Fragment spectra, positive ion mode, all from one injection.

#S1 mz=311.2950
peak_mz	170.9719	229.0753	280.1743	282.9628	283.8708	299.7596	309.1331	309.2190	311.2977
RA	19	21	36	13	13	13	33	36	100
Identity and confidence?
Tentative composition C20H39O2+. This scan alone may not settle the call. RT = 717 s

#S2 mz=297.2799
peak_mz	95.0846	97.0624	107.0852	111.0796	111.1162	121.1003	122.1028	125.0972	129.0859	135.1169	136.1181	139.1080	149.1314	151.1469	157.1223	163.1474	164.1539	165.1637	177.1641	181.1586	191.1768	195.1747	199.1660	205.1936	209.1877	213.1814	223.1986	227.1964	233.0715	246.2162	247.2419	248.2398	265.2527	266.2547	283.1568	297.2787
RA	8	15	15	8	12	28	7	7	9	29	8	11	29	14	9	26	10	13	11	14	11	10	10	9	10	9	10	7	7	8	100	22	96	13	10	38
label	C7H11+	-	C8H11+	C7H11O+	C8H15+	C9H13+	-	C8H13O+	-	C10H15+	-	-	C11H17+	C11H19+	C9H17O2+	C12H19+	-	C12H21+	-	C12H21O+	-	C13H23O+	-	-	C14H25O+ loss of C5H12O	-	-	-	-	-	C18H31+ loss of CH6O2	-	C18H33O+ loss of CH4O	-	-	C19H37O2+ (precursor)
Which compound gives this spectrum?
Tentative composition C19H37O2+. Confidence 0.80. RT = 711 s

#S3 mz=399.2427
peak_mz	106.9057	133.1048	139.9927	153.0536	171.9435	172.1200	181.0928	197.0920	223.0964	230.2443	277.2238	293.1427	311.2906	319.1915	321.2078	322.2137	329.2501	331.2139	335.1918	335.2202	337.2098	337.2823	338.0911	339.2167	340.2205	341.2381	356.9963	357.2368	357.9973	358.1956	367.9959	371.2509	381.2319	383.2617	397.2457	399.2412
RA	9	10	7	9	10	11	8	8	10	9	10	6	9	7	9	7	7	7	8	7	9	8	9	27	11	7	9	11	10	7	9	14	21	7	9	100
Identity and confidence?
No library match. Tentative formulas, best first: C19H35N4O3S+, score 0.13. Mass differences fit H2O to 381.2319, C2H4O2 to 339.2167. RT = 714 s

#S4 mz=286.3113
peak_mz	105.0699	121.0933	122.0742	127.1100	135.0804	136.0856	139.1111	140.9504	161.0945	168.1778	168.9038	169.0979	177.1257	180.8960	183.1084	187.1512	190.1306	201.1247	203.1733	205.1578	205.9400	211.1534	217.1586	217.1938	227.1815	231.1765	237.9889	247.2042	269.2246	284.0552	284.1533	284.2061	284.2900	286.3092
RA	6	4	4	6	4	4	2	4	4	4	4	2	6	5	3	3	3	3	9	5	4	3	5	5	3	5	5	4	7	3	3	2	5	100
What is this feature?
Tentative composition C18H40NO+. This scan alone may not settle the call. RT = 721 s

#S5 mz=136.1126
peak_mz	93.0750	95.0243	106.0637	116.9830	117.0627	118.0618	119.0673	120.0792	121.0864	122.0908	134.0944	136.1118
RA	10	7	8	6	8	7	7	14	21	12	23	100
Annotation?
Ion formula C9H14N+; adduct and structure open. RT = 713 s

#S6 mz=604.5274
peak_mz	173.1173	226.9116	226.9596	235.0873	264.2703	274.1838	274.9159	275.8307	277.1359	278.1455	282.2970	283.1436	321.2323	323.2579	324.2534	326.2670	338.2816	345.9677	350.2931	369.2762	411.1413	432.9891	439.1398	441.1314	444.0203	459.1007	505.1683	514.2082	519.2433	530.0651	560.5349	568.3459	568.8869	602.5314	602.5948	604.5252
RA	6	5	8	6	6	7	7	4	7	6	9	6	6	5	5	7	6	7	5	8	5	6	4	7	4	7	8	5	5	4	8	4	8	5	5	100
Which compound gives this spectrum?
Tentative composition C36H71NNaO4+. Another ion of the same compound would help confirm this. RT = 720 s

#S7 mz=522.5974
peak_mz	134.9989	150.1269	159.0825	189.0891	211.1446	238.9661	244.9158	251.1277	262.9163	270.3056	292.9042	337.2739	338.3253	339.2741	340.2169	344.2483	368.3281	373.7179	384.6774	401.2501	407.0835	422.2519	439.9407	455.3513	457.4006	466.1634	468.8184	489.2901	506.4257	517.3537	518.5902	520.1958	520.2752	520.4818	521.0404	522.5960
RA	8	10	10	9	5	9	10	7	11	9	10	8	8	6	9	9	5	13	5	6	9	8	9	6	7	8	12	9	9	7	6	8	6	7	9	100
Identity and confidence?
Tentative composition C36H76N+. This scan alone may not settle the call. RT = 712 s

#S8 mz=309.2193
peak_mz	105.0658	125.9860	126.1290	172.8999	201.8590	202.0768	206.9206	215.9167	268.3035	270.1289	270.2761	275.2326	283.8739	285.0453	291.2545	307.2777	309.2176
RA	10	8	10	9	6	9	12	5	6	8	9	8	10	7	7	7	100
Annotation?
Tentative composition C20H30NaO+. Another ion of the same compound would help confirm this. RT = 704 s

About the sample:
Sample origin: Actinomyces sp. XH001
Instrument: maXis
Preparation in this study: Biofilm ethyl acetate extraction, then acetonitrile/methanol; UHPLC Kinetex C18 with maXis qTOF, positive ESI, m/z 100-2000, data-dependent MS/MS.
Material: biofilm extract
Study: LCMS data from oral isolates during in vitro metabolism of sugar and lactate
